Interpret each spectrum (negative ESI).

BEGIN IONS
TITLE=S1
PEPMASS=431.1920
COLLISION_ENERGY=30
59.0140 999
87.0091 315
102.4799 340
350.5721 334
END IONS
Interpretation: Ion formula probably C20H31O10-. This scan alone may not settle the call. The spectrum may be mixed. Elutes at 29.3 min.
Assigned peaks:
- m/z 87.0091 C3H3O3-
- m/z 59.0140 C2H3O2-

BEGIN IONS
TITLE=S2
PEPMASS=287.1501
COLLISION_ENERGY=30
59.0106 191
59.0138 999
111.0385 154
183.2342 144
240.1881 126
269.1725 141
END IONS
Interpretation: Likely formula C14H24O6 ([M-H]-, ion C14H23O6-). This scan alone may not settle the call. The spectrum may be mixed. Elutes at 29.4 min.
Assigned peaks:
- m/z 59.0138 C2H3O2-

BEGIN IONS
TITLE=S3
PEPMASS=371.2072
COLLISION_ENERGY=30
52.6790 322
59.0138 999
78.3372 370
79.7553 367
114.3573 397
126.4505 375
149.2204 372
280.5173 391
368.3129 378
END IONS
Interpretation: Composition C19H31O7-; not identified further. This scan alone may not settle the call. Much of the strong signal is not assigned to this ion. The spectrum may be mixed. Elutes at 29.3 min.

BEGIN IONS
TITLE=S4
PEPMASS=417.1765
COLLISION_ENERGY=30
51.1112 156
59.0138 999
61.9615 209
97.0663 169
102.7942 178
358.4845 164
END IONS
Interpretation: Composition C19H29O10-; not identified further. The spectrum may be mixed. Elutes at 29.3 min.
Assigned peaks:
- m/z 97.0663 C6H9O-
- m/z 59.0138 C2H3O2-

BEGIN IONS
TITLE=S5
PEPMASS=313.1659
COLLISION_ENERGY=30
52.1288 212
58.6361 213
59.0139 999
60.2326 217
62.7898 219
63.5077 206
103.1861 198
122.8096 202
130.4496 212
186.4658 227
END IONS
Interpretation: Composition C16H25O6-; not identified further. This scan alone may not settle the call. Much of the strong signal is not assigned to this ion. The spectrum may be mixed. Elutes at 29.4 min.

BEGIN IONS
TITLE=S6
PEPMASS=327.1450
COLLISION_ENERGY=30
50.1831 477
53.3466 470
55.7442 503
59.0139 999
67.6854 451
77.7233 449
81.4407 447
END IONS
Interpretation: Ion formula probably C16H23O7-. This scan alone may not settle the call. Much of the strong signal is not assigned to this ion. The spectrum may be mixed. Elutes at 29.3 min.

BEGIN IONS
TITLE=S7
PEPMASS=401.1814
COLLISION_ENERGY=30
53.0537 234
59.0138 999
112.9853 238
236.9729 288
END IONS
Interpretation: Ion formula probably C19H29O9-. This scan alone may not settle the call. The spectrum may be mixed. Elutes at 29.3 min.
Assigned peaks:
- m/z 59.0138 C2H3O2-

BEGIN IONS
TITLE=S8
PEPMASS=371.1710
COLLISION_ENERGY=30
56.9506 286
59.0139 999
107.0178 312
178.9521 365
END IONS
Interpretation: Ion formula probably C18H27O8-. The spectrum may be mixed. Elutes at 29.4 min.
Assigned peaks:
- m/z 59.0139 C2H3O2-

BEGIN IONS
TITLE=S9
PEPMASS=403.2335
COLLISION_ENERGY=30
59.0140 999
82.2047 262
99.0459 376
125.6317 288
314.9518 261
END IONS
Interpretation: Composition C20H35O8-; not identified further. The spectrum may be mixed. Elutes at 29.3 min.
Assigned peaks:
- m/z 99.0459 C5H7O2-
- m/z 59.0140 C2H3O2-

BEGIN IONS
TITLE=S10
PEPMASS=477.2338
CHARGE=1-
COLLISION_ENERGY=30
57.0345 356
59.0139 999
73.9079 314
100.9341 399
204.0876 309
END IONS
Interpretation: Ion formula probably C22H37O11-. Elutes at 29.3 min.
Assigned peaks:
- m/z 59.0139 C2H3O2-
- m/z 57.0345 C3H5O-

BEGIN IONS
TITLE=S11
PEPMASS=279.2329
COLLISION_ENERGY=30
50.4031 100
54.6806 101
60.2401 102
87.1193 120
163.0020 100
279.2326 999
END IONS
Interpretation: Composition C18H31O2-; not identified further. This scan alone may not settle the call. Elutes at 29.3 min.

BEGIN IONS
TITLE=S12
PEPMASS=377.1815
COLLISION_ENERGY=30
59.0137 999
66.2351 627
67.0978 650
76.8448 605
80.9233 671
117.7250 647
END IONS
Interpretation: Ion formula probably C17H29O9-. This scan alone may not settle the call. Much of the strong signal is not assigned to this ion. The spectrum may be mixed. Elutes at 29.3 min.

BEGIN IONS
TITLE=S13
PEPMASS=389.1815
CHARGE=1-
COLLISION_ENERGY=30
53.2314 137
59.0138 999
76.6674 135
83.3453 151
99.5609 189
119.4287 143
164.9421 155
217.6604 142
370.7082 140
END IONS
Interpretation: Composition C18H29O9-; not identified further. Much of the strong signal is not assigned to this ion. Elutes at 29.3 min.

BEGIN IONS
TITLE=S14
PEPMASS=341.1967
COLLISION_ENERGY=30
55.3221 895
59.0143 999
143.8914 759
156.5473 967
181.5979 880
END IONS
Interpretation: Ion formula probably C18H29O6-. This scan alone may not settle the call. Much of the strong signal is not assigned to this ion. The spectrum may be mixed. Elutes at 29.4 min.

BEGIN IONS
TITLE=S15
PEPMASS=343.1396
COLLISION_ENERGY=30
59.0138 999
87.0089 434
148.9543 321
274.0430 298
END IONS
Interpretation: Ion formula probably C16H23O8-. The spectrum may be mixed. Elutes at 29.3 min.
Assigned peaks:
- m/z 87.0089 C3H3O3-
- m/z 59.0138 C2H3O2-

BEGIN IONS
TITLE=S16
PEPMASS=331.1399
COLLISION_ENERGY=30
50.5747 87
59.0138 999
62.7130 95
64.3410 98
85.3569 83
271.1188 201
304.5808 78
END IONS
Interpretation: Composition C15H23O8-; not identified further. Elutes at 29.4 min.
Assigned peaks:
- m/z 271.1188 C13H19O6- loss of C2H4O2
- m/z 59.0138 C2H3O2-

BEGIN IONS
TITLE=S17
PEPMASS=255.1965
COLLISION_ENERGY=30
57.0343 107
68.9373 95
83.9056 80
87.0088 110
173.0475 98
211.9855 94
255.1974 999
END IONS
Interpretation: Ion formula probably C15H27O3-. This scan alone may not settle the call. The spectrum may be mixed. Elutes at 29.3 min.

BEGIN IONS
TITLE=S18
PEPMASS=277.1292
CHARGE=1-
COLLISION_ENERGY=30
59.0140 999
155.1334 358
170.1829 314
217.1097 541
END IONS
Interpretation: Composition C12H21O7-; not identified further. Elutes at 29.3 min.

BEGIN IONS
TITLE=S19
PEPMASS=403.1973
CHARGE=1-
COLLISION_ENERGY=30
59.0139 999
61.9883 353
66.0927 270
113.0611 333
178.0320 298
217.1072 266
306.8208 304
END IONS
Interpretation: Composition C19H31O9-; not identified further. This scan alone may not settle the call. Elutes at 29.4 min.

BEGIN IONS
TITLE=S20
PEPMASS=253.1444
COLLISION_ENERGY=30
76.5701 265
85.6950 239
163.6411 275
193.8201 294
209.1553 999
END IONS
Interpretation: Composition C14H21O4-; not identified further. This scan alone may not settle the call. The spectrum may be mixed. Elutes at 29.3 min.

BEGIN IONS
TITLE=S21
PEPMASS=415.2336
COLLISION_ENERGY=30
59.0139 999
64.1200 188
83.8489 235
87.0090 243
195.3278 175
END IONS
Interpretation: Composition C21H35O8-; not identified further. The spectrum may be mixed. Elutes at 29.4 min.
Assigned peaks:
- m/z 87.0090 C3H3O3-
- m/z 59.0139 C2H3O2-

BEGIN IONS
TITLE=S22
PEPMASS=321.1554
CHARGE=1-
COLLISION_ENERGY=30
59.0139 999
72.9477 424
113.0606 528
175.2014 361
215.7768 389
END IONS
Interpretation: Ion formula probably C14H25O8-. Elutes at 29.3 min.
Assigned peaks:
- m/z 113.0606 C6H9O2-
- m/z 59.0139 C2H3O2-

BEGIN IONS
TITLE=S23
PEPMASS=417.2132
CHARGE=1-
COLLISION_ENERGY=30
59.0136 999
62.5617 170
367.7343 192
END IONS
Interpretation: Composition C20H33O9-; not identified further. This scan alone may not settle the call. Elutes at 29.4 min.
Assigned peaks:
- m/z 59.0136 C2H3O2-

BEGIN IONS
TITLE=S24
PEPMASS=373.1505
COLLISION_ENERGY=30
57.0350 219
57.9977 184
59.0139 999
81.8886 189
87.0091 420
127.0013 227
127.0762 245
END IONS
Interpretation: Ion formula probably C17H25O9-. This scan alone may not settle the call. The spectrum may be mixed. Elutes at 29.4 min.
Assigned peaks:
- m/z 127.0762 C7H11O2-
- m/z 87.0091 C3H3O3-
- m/z 59.0139 C2H3O2-
- m/z 57.0350 C3H5O-

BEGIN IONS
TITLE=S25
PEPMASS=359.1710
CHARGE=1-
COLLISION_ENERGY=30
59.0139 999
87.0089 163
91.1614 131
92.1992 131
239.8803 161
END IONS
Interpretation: Composition C17H27O8-; not identified further. Elutes at 29.3 min.
Assigned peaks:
- m/z 87.0089 C3H3O3-
- m/z 59.0139 C2H3O2-

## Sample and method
Species: Caenorhabditis elegans
Mass spectrometer: Thermo Orbitrap ID-X Tribrid
Study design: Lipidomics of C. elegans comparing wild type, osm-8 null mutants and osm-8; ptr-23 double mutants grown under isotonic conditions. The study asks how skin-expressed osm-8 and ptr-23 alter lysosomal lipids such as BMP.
Sample metadata: method: negative mode lipidomics, C18; time: day 1 adult; medium: NGM plates with OP50, 51 mM NaCl; material: whole worms (day 1 adults); genotype: osm-8(dr170) mutant
Data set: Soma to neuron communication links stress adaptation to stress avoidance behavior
